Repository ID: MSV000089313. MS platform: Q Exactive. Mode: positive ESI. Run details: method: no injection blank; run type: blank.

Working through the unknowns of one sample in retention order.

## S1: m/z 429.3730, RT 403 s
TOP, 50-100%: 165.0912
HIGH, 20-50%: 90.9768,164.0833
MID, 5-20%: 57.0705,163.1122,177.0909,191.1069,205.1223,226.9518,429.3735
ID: Main product ions: 205.1223 C13H17O2+, 165.0912 C10H13O2+. C29H49O2+; most likely C29H48O2 as [M+H]+. No structure assigned. Class: Prenol lipids.
Candidates, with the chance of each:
Cc1c(C)c2c(c(C)c1O)CCC(C)(C=CCC(C)CCCC(C)CCCC(C)C)O2 as [M+H]+ (0.13)
Cc1c(C)c2c(c(C)c1O)CCC(C)(CCCC(C)CCCC(C)CCCC(C)(C)O)O2 as [M+H-H2O]+ (0.07)
13-hydroxy-alpha-tocopherol, Cc1c(C)c2c(c(C)c1O)CCC(C)(CCCC(C)CCCC(C)CCCC(C)CO)O2 as [M+H-H2O]+ (0.04)
none of these (0.76)

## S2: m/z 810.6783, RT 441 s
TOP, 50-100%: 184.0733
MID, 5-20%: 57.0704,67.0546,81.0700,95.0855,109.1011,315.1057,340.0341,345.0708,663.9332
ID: Low-mass fragments fit 109.1011 C8H13+, 95.0855 C7H11+, 81.0700 C6H9+, 67.0546 C5H7+, 57.0704 C4H9+.

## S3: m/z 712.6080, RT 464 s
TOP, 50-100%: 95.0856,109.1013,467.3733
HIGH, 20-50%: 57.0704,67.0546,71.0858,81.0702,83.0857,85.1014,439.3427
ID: Best ion formula, uncertain: C42H82NO7+.

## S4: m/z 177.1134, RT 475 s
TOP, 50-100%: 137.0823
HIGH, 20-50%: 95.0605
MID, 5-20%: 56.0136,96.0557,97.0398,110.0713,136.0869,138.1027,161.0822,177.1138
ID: Best ion formula, uncertain: C9H13N4+. This spectrum alone may not be enough to confirm it.
